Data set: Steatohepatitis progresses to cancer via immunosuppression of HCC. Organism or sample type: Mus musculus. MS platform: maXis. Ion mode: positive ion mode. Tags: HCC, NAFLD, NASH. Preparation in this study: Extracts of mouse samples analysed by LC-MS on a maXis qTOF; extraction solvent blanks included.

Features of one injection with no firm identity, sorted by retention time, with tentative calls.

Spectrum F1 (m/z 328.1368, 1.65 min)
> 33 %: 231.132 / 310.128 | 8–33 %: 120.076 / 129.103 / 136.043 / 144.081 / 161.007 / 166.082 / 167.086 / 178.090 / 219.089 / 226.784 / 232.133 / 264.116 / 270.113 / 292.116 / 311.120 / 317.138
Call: Composition C15H22NO7+; not identified further. This scan alone may not settle the call. Some main peaks are unassigned, so the spectrum may be mixed.

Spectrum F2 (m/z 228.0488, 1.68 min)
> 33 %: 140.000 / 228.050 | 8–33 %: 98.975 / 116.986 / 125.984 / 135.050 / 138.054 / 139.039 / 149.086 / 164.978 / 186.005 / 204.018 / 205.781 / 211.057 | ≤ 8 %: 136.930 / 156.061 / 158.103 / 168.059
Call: Tentative composition C9H10NO6+. This scan alone may not settle the call.

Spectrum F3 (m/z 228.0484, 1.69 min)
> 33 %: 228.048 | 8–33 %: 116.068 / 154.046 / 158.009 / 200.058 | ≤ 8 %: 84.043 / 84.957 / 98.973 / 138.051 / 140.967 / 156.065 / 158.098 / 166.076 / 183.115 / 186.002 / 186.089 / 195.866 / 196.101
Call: Composition C9H10NO6+; not identified further. This scan alone may not settle the call.

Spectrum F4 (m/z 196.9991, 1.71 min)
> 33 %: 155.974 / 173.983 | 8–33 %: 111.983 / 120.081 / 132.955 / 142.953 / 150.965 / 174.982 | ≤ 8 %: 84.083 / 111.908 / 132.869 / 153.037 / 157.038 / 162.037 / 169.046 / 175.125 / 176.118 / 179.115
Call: Likely inorganic or metal-containing ion. (p = 0.80)

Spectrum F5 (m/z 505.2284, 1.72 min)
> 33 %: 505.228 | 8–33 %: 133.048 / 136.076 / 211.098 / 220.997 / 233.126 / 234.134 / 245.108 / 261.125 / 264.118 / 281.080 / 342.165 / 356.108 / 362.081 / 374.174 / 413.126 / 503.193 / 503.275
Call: Tentatively Ser-phe, NC(CO)C(=O)NC(Cc1ccccc1)C(=O)O or a related isomer (C12H16N2O4, [2M+H]+). Likely class: Carboxylic acids and derivatives. This ion alone may not settle the call. (p = 0.62).
Peak assignments: 136.076 C8H10NO+; 234.134 C10H20NO5+; 264.118 C9H18N3O6+; 281.080 C17H13O4+; 342.165 C15H24N3O6+ loss of C9H9NO2; 356.108 C14H18N3O8+ loss of C10H15N; 505.228 C24H33N4O8+ precursor

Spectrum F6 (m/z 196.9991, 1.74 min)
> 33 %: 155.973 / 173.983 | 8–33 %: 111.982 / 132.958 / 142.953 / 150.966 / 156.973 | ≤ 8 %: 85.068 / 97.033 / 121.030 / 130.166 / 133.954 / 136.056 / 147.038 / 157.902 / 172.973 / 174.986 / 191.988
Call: Likely inorganic or metal-containing ion. (p = 0.80)

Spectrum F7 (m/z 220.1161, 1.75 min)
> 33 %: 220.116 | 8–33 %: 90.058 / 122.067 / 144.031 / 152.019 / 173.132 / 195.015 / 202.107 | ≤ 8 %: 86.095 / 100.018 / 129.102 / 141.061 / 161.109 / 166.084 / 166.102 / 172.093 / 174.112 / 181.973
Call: Composition C9H18NO5+; not identified further. This scan alone may not settle the call.

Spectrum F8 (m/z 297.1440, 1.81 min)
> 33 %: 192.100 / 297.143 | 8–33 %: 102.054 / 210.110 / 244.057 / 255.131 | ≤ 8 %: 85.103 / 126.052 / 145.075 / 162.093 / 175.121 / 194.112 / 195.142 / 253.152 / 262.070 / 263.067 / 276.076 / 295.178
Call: Composition C14H21N2O5+; not identified further. This scan alone may not settle the call.

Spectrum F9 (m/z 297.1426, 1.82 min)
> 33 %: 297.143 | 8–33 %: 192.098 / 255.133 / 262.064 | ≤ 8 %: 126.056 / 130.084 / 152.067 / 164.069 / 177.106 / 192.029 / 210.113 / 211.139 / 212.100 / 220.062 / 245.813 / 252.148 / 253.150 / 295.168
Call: Ion C14H21N2O5+, likely [M+H]+ of C14H20N2O5; structure open. This scan alone may not settle the call. (p = 0.88).
Peak assignments: 126.056 C6H8NO2+ loss of C8H13NO3; 130.084 C6H12NO2+ loss of C8H9NO3; 164.069 C9H10NO2+ loss of C5H11NO3; 210.113 C11H16NO3+ loss of C3H5NO2; 220.062 C11H10NO4+ loss of C3H11NO; 255.133 C12H19N2O4+ loss of C2H2O; 297.143 C14H21N2O5+ precursor
Possible structures for C14H20N2O5 [M+H]+ (probability): CC(=O)NC(CCCCn1cc(O)c(=O)cc1C)C(=O)O (in silico) (0.06); CC(=O)NC(CCCCn1ccc(=O)c(O)c1C)C(=O)O (in silico) (0.04); CC(=O)NC(CCCCNCC(=O)c1ccco1)C(=O)O (in silico) (0.03); something else (0.87)

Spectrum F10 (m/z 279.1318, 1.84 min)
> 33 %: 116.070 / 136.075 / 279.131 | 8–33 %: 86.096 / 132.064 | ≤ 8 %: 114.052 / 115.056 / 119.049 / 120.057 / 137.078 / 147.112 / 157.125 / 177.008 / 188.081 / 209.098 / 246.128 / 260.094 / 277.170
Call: Tentatively tyrosyl-proline, NC(Cc1ccc(O)cc1)C(=O)N1CCCC1C(=O)O or a related isomer (C14H18N2O4, [M+H]+). Likely class: Carboxylic acids and derivatives. (p = 0.58).
Peak assignments: 86.096 C5H12N+ loss of C9H7NO4; 116.070 C5H10NO2+ loss of C9H9NO2; 119.049 C8H7O+ loss of C6H12N2O3; 132.064 C5H10NO3+ loss of C9H9NO; 136.075 C8H10NO+ loss of C6H9NO3; 147.112 C6H15N2O2+ loss of C8H4O2; 279.131 C14H19N2O4+ precursor
Possible structures for C14H18N2O4 [M+H]+ (probability): tyrosyl-proline, NC(Cc1ccc(O)cc1)C(=O)N1CCCC1C(=O)O (0.34); something else (0.66)

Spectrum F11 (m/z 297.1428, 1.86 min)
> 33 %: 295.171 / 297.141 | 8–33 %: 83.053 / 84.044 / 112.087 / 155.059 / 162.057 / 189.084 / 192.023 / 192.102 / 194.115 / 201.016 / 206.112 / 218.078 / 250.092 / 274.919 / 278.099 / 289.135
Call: Tentative composition C14H21N2O5+. This scan alone may not settle the call.

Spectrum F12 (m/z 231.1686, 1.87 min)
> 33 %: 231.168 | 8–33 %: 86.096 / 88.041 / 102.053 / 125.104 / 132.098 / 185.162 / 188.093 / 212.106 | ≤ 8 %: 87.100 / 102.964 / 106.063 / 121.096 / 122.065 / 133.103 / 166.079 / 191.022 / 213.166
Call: Composition C11H23N2O3+; not identified further. This scan alone may not settle the call.

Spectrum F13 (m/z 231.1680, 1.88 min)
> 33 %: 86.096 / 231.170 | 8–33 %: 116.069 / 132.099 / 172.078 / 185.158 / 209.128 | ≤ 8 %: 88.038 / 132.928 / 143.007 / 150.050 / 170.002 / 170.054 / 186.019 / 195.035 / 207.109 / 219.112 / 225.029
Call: Composition C11H23N2O3+; not identified further. This scan alone may not settle the call.

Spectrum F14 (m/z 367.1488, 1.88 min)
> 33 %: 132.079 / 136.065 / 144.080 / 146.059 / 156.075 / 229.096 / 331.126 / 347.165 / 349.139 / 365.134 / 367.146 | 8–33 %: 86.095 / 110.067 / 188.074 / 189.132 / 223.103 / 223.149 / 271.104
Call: Tentative composition C17H23N2O7+. This scan alone may not settle the call.

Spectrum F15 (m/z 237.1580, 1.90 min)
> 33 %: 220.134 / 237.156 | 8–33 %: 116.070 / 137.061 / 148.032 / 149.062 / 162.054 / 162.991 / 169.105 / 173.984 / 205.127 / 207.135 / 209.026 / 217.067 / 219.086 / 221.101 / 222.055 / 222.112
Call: By mass alone: 116.070 C5H10NO2+.

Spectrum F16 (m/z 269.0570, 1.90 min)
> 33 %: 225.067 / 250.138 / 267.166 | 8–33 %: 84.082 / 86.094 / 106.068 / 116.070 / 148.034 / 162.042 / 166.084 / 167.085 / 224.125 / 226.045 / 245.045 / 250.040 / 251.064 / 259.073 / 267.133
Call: Mass differences fit CO2 to 225.067. By mass alone: 116.070 C5H10NO2+, 84.082 C5H10N+.

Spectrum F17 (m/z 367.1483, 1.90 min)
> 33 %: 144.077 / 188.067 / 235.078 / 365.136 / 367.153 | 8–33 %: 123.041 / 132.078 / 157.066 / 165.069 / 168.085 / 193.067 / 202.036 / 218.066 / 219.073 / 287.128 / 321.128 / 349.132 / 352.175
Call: Tentative composition C17H23N2O7+. This scan alone may not settle the call.

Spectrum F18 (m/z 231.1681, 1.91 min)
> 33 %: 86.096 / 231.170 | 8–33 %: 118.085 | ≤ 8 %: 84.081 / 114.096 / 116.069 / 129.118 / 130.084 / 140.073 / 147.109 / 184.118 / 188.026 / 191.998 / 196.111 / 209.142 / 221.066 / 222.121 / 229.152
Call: Ion C11H23N2O3+, likely [M+H]+ of C11H22N2O3; structure open. Likely class: Carboxylic acids and derivatives. This scan alone may not settle the call. (p = 0.93).
Peak assignments: 84.081 C5H10N+ loss of C6H13NO3; 86.096 C5H12N+ loss of C6H11NO3; 118.085 C5H12NO2+ loss of C6H11NO; 231.170 C11H23N2O3+ precursor
Possible structures for C11H22N2O3 [M+H]+ (probability): CCCCNCC(=O)NC(C(=O)O)C(C)C (0.30); Leucylvaline, CC(C)CC(N)C(=O)NC(C(=O)O)C(C)C (0.11); H-Ile-Val-OH, CCC(C)C(N)C(=O)NC(C(=O)O)C(C)C (0.06); Valylleucine, CC(C)CC(NC(=O)C(N)C(C)C)C(=O)O (0.04); something else (0.49)

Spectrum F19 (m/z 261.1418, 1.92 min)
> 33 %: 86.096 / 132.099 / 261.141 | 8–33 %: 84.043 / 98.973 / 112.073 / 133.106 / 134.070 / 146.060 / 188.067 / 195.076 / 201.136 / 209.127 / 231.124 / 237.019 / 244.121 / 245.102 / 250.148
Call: Mass differences fit C5H7NO3 to 132.099. By mass alone: 86.096 C5H12N+.

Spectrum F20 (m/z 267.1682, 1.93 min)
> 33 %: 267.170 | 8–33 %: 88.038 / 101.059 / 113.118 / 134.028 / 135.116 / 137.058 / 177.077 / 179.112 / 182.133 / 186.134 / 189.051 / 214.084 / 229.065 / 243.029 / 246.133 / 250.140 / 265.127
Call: Tentative composition C14H23N2O3+. This scan alone may not settle the call.

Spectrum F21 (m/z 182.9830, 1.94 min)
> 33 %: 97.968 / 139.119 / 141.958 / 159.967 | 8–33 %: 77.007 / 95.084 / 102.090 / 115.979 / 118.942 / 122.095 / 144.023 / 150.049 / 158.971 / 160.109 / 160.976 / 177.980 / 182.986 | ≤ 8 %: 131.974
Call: Likely inorganic or metal-containing ion. This scan alone may not settle the call. (p = 0.77)

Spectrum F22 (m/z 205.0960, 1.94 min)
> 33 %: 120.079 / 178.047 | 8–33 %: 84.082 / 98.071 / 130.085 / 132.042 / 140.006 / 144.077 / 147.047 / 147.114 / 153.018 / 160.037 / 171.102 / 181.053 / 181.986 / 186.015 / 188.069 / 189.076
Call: Composition C11H13N2O2+; not identified further. This scan alone may not settle the call. Some main peaks are unassigned, so the spectrum may be mixed.

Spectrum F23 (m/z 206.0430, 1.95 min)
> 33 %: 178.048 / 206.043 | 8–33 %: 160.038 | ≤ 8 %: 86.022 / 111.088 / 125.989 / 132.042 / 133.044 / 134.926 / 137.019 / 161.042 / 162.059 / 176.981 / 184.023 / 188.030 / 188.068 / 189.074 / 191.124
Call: Composition C10H8NO4+; not identified further. This scan alone may not settle the call.

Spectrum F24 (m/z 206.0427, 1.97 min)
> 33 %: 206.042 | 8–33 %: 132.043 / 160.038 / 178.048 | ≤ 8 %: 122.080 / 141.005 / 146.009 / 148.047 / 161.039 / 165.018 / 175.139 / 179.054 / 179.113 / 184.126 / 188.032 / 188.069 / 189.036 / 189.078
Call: Mass differences fit H2O to 188.032, CO to 178.048, CH2O2 to 160.038, C2H2O3 to 132.043. Tentative formulas, best first: C10H8NO4+ (score 0.76, explains 43%). The first would be C10H7NO4 as [M+H]+. Assuming C10H8NO4+: fragment formulas: 178.048 C9H8NO3+, 165.018 C8H5O4+, 160.038 C9H6NO2+, 132.043 C8H6NO+.

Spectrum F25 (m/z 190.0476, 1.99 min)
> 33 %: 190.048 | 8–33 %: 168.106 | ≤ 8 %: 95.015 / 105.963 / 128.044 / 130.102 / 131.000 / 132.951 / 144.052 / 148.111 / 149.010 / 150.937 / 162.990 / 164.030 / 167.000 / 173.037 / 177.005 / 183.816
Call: Tentative composition C10H8NO3+. This scan alone may not settle the call.
